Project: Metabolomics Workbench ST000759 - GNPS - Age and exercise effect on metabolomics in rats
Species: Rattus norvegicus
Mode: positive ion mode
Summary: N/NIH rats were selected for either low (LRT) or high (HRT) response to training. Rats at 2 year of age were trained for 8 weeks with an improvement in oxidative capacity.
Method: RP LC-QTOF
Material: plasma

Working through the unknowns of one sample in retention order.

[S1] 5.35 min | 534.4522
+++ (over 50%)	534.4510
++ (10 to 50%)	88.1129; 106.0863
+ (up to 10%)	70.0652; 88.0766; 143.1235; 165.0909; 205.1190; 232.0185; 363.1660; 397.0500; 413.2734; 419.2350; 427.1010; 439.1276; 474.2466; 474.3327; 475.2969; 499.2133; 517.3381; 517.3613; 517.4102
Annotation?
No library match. Candidate ion formulas, none certain: C33H60NO4+ (score 0.38, explains 41%). Fragments with one fitting formula: 106.0863 C4H12NO2+, 88.1129 C5H14N+.

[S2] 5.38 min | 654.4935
+++ (over 50%)	461.4355 [C31H57O2+]
++ (10 to 50%)	601.4439 [C37H61O6+ loss of 2 H2O + NH3]; 654.4924 [C37H68NO8+ (precursor)]
+ (up to 10%)	119.0860 [C9H11+]; 485.4407; 503.4424; 526.4318; 527.4381; 581.2301; 583.4312; 637.3004; 637.4692 [C37H65O8+ loss of NH3]
Identity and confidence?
Ion C37H68NO8+, likely [M+NH4]+ of C37H64O8; structure open. (p = 0.77)

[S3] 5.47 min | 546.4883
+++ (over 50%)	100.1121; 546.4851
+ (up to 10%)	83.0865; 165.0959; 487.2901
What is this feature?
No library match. Candidate ion formulas, none certain: C35H64NO3+ (score 0.75, explains 61%). The first would be C35H63NO3 as [M+H]+. Assuming C35H64NO3+: fragments: 100.1121 C6H14N+, 83.0865 C6H11+.

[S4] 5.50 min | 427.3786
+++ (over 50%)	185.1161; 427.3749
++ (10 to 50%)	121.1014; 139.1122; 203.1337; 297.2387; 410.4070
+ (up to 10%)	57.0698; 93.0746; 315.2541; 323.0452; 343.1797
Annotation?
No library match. No confident formula. Fragments with one fitting formula: 139.1122 C9H15O+, 121.1014 C9H13+.

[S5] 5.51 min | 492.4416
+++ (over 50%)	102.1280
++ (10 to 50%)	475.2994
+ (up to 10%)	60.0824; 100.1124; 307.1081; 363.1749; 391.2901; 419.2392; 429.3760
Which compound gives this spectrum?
Best ion formula, uncertain: C31H58NO3+. (p = 0.78)

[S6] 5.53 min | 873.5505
+++ (over 50%)	613.5206 [C40H69O4+]
++ (10 to 50%)	184.0684; 613.5004 [C43H65O2+]; 690.4996 [C41H71O6P+•]; 759.5015; 788.5096; 813.5036; 814.5217; 827.5472 [C45H80O11P+ loss of CH2O2]
+ (up to 10%)	125.0002; 327.2917; 341.3089; 483.2496; 559.2873; 605.4614 [C33H65O9+]; 690.5238; 752.5200; 753.5347; 774.5782; 788.5407; 802.5352; 814.4846
Which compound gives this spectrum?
A weak lead: PI 37:4, C46H81O13P, [M+H]+. (p = 0.56)

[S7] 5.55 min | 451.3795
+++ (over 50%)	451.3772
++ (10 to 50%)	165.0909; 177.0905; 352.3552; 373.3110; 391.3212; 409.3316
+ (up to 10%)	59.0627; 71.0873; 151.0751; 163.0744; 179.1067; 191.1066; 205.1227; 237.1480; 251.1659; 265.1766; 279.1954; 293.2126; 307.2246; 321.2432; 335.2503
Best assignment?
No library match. Candidate ion formulas, none certain: C28H51O4+ (score 0.44, explains 65%). Precursor loses C3H6 to 409.3316.

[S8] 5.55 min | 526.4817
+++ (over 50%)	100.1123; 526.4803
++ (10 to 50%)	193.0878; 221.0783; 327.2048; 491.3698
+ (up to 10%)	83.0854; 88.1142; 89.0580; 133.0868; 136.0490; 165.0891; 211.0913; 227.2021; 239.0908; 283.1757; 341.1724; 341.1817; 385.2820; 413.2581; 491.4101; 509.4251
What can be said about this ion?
Best ion formula, uncertain: C32H64NO4+. A better scan would help confirm this.

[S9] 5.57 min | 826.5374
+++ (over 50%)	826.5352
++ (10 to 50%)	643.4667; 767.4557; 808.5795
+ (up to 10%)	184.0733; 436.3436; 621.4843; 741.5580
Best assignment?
Ion formula C46H78NNaO8P+; adduct and structure open.

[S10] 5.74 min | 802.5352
+++ (over 50%)	802.5351 [C44H78NNaO8P+ (precursor)]
++ (10 to 50%)	619.4670; 743.4586 [C41H69NaO8P+ loss of C3H9N]
+ (up to 10%)	146.9821; 184.0732; 219.1736 [C15H23O+]; 412.4143 [C26H54NO2+]; 597.4899 [C39H65O4+]
Identity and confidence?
Probably PC 36:5, C44H78NO8P, as [M+Na]+. (p = 0.86)

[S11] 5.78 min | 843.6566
+++ (over 50%)	756.5513 [C42H79NO8P+ loss of C5H13N]
++ (10 to 50%)	184.0726 [C5H15NO4P+]
+ (up to 10%)	785.5812 [C43H82N2O8P+ loss of C4H10]; 843.6621 [C47H92N2O8P+ (precursor)]
Best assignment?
Ion C47H92N2O8P+, likely [M+NH4]+ of C47H88NO8P; structure open. (p = 0.82)

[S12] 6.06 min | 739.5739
+++ (over 50%)	739.5690 [C40H81N2NaO6P+ (precursor)]
++ (10 to 50%)	556.5040; 680.4959 [C37H72NNaO6P+ loss of C3H9N]
+ (up to 10%)	598.4858; 737.1962
Annotation?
Ion C40H81N2NaO6P+, likely [M+Na]+ of C40H81N2O6P; structure open. (p = 0.88)

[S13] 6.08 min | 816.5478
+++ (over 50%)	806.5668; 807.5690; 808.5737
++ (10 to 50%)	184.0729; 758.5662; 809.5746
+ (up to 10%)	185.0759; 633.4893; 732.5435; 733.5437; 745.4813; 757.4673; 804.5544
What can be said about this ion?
Best ion formula, uncertain: C45H80NNaO8P+. A better scan would help confirm this. Much of the strong signal is not assigned to this ion.

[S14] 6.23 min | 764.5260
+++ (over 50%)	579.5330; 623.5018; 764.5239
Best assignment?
Ion formula C43H75NO8P+; adduct and structure open.

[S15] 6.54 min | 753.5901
+++ (over 50%)	753.5872 [C41H83N2NaO6P+ (precursor)]
++ (10 to 50%)	570.5202 [C36H69NNaO2+]; 694.5123 [C38H74NNaO6P+ loss of C3H9N]
Best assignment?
[M+Na]+ of SM 36:1;O2, C41H83N2O6P. (p = 0.95)

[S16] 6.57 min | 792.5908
+++ (over 50%)	792.5873 [C46H83NO7P+ (precursor)]
++ (10 to 50%)	184.0731 [C5H15NO4P+]; 734.5671
+ (up to 10%)	651.5339; 790.0550
What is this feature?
Ion C46H83NO7P+, likely [M+H]+ of C46H82NO7P; structure open. (p = 0.84)

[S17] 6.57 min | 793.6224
+++ (over 50%)	184.0730 [C5H15NO4P+]; 735.5715 [C44H80O6P+ loss of C2H6N2]
++ (10 to 50%)	185.0760
+ (up to 10%)	652.5376; 734.5620; 772.5716; 773.5814
Annotation?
A weak lead: SM 41:5;O2, C46H85N2O6P, [M+H]+. (p = 0.65)

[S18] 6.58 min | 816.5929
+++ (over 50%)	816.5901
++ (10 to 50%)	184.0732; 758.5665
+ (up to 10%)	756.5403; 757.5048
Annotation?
Best ion formula, uncertain: C48H83NO7P+. A better scan would help confirm this.

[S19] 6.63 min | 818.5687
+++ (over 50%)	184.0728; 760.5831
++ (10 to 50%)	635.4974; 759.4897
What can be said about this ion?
Best ion formula, uncertain: C47H81NO8P+.

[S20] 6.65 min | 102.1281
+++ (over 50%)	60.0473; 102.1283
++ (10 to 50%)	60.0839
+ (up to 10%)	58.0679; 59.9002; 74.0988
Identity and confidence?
Best ion formula, uncertain: C6H16N+.

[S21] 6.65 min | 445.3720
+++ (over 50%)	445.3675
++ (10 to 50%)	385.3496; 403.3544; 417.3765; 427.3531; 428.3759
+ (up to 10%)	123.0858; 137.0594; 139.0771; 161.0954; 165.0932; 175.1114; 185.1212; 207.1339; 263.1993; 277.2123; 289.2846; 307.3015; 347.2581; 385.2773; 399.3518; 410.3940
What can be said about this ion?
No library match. No confident formula. Precursor loses CO to 417.3765, C2H4O2 to 385.3496.

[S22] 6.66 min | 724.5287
+++ (over 50%)	724.5267 [C41H75NO7P+ (precursor)]
++ (10 to 50%)	361.2734 [C23H37O3+]; 364.2607 [C18H39NO4P+]; 583.5089 [C39H67O3+]
+ (up to 10%)	203.1790 [C15H23+]; 266.2828; 269.2240; 279.2681 [C19H35O+]; 438.2996; 484.2825 [C25H43NO6P+]; 706.5107
Identity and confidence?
A weak lead: PE O-36:5, C41H74NO7P, [M+H]+. (p = 0.59)
